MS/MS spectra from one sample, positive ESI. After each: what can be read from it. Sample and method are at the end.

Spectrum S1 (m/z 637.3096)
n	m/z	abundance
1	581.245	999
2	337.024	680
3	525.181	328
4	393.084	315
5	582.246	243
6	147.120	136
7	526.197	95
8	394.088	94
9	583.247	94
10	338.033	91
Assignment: Tentative composition C23H46N6NaO13+. A better scan would help confirm this. Confidence 0.79. RT 374 s.
Assigned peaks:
  581.245: C19H38N6NaO13+
  525.181: C15H30N6NaO13+

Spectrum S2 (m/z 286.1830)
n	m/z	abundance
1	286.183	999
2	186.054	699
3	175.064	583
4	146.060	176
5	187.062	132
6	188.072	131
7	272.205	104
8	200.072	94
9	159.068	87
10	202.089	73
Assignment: C18H24NO2+; most likely C18H23NO2 as [M+H]+. No structure assigned. Confidence 0.74. RT 382 s.
Structure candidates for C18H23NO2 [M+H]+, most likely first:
  1-hydroxy-2-(non-1-en-1-yl)quinolin-4-one, CCCCCCCC=Cc1cc(=O)c2ccccc2n1O, p=43%
  1-hydroxy-2-[(E)-non-2-enyl]quinolin-4-one, CCCCCCC=CCc1cc(=O)c2ccccc2n1O, p=5%
  not listed, p=52%
Assigned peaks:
  286.183: C18H24NO2+ precursor
  200.072: C12H10NO2+
  188.072: C11H10NO2+
  186.054: C11H8NO2+
  146.060: C9H8NO+

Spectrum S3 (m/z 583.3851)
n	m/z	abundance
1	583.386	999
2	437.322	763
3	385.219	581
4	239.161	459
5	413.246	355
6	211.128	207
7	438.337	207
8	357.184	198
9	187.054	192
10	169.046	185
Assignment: C30H56NaO9+; most likely C30H56O9 as [M+Na]+. No structure assigned. A better scan would help confirm this. Confidence 0.90. RT 382 s.
Structure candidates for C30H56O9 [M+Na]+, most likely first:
  CCCCCCCCCC(CC(=O)O)OC(=O)CC(CCCCCCCCC)OC1OC(C)C(O)C(O)C1O, p=45%
  not listed, p=55%
Assigned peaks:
  583.386: C30H56NaO9+ precursor
  437.322: C24H46NaO5+
  413.246: C20H38NaO7+
  357.184: C16H30NaO7+
  239.161: C12H24NaO3+
  211.128: C10H20NaO3+
  169.046: C6H10NaO4+

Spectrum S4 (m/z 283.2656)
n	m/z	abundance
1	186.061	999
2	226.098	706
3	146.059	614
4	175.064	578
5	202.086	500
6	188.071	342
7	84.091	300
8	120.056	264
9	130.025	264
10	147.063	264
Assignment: Tentative composition C18H35O2+. A better scan would help confirm this. Some main peaks are unassigned, so the spectrum may be mixed. RT 390 s.

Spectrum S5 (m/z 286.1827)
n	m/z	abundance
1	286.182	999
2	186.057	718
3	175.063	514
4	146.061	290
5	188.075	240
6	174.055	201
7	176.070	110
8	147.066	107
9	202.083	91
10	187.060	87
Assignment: C18H24NO2+; most likely C18H23NO2 as [M+H]+. No structure assigned. Confidence 0.94. RT 413 s.
Structure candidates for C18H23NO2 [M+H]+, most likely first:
  1-hydroxy-2-(non-1-en-1-yl)quinolin-4-one, CCCCCCCC=Cc1cc(=O)c2ccccc2n1O, p=30%
  CCCCCCCC=Cc1[nH]c2ccccc2c(=O)c1O (in silico), p=12%
  not listed, p=58%
Assigned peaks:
  286.182: C18H24NO2+ precursor
  176.070: C10H10NO2+
  174.055: C10H8NO2+
  146.061: C9H8NO+

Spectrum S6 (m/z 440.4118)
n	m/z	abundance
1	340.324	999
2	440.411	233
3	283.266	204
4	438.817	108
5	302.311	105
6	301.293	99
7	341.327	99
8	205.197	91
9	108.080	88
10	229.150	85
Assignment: C27H54NO3+; most likely C27H53NO3 as [M+H]+. No structure assigned. A better scan would help confirm this. Confidence 0.81. RT 413 s.
Structure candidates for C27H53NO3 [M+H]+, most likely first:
  CCCCCCCCCCCCCCCC(=O)OCCN1C(C)(C)CC(O)CC1(C)C (in silico), p=18%
  not listed, p=82%
Assigned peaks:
  440.411: C27H54NO3+ precursor
  340.324: C21H42NO2+
  283.266: C18H35O2+
  205.197: C15H25+
  108.080: C7H10N+

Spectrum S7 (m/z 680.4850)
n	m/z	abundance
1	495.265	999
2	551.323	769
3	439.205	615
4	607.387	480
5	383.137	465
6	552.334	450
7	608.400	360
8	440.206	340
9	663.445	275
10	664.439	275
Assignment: Likely Tris(2,4-di-tert-butylphenyl)phosphate, CC(C)(C)c1ccc(OP(=O)(Oc2ccc(C(C)(C)C)cc2C(C)(C)C)Oc2ccc(C(C)(C)C)cc2C(C)(C)C)c(C(C)(C)C)c1 (C42H63O4P, [M+NH4]+). Class: Organic phosphoric acids and derivatives. Confidence 0.83. RT 431 s.
Structure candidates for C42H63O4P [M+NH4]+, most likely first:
  Tris(2,4-di-tert-butylphenyl)phosphate, CC(C)(C)c1ccc(OP(=O)(Oc2ccc(C(C)(C)C)cc2C(C)(C)C)Oc2ccc(C(C)(C)C)cc2C(C)(C)C)c(C(C)(C)C)c1, p=83%
  not listed, p=17%
Assigned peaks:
  607.387: C38H56O4P+
  551.323: C34H48O4P+
  495.265: C30H40O4P+
  439.205: C26H32O4P+
  383.137: C22H24O4P+

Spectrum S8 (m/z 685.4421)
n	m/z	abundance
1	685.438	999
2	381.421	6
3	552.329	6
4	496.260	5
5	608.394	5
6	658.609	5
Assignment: Tentative composition C42H63NaO4P+. Another ion of the same compound would help confirm this. RT 432 s.

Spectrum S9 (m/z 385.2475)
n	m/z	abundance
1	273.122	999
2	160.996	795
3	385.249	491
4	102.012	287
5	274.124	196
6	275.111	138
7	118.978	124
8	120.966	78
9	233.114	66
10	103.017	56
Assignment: C19H37N4S2+; most likely C19H36N4S2 as [M+H]+. No structure assigned. Confidence 0.82. RT 436 s.
Structure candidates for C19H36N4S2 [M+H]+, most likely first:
  4,6-bis(octylsulfanyl)-1,3,5-triazin-2-amine, CCCCCCCCSc1nc(N)nc(SCCCCCCCC)n1, p=23%
  6-(dioctylamino)-1H-1,3,5-triazine-2,4-dithione, CCCCCCCCN(CCCCCCCC)c1nc(=S)[nH]c(=S)[nH]1, p=9%
  CCCCC(CC)CSc1nc(N)nc(SCC(CC)CCCC)n1 (in silico), p=7%
  6-[bis(2-ethylhexyl)amino]-1H-1,3,5-triazine-2,4-dithione, CCCCC(CC)CN(CC(CC)CCCC)c1nc(=S)[nH]c(=S)[nH]1, p=3%
  not listed, p=58%
Assigned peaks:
  385.249: C19H37N4S2+ precursor
  273.122: C11H21N4S2+
  233.114: C10H21N2S2+

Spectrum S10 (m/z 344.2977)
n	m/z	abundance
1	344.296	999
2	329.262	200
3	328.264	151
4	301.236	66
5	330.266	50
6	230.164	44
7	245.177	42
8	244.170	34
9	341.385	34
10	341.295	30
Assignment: Tentative composition C23H38NO+. RT 442 s.

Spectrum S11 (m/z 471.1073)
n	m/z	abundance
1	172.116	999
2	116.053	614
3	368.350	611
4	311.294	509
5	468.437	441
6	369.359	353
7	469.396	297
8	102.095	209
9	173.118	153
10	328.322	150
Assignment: Tentative composition C26H16N4NaO4+. Another ion of the same compound would help confirm this. Some main peaks are unassigned, so the spectrum may be mixed. RT 442 s.

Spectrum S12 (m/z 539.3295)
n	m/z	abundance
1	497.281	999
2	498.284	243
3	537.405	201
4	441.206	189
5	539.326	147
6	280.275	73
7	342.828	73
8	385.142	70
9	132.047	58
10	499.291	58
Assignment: Tentative composition C31H49NaO4P+. Another ion of the same compound would help confirm this. Confidence 0.51. RT 444 s.
Assigned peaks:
  539.326: C31H49NaO4P+ precursor
  497.281: C28H43NaO4P+

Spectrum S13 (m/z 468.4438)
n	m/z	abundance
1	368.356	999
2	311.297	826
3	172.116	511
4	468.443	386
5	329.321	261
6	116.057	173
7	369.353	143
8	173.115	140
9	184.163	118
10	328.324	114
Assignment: Tentatively CCCCCCCCCCCCCCCCCC(=O)OCCN1C(C)(C)CC(O)CC1(C)C or a related isomer (C29H57NO3, [M+H]+). A better scan would help confirm this. Confidence 0.56. RT 445 s.
Structure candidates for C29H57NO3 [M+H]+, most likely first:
  CCCCCCCCCCCCCCCCCC(=O)OCCN1C(C)(C)CC(O)CC1(C)C, p=56%
  not listed, p=44%
Assigned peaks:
  468.443: C29H58NO3+ precursor
  369.353: C27H45+
  368.356: C23H46NO2+
  328.324: C20H42NO2+
  311.297: C20H39O2+

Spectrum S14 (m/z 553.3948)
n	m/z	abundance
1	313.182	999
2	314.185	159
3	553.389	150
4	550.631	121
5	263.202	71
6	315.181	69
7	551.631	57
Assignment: Likely CCCCCCCCCCCCOC(=O)CCSCCC(=O)OCCCCCCC(O)CCCCC or a close isomer (C30H58O5S, [M+Na]+). Another ion of the same compound would help confirm this. Confidence 0.76. RT 461 s.

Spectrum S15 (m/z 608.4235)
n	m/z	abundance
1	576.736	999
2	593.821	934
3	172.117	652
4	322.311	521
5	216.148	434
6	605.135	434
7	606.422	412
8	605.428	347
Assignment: Tentative composition C36H60NNaO3P+. Another ion of the same compound would help confirm this. RT 484 s.

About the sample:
Organism: Pseudomonas aeruginosa
Acquired on: microTOF LC
Genotype: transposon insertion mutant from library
Extract: ethyl acetate/methanol
Strain: PA14
Title: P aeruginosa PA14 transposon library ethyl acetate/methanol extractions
Tags: proteomics
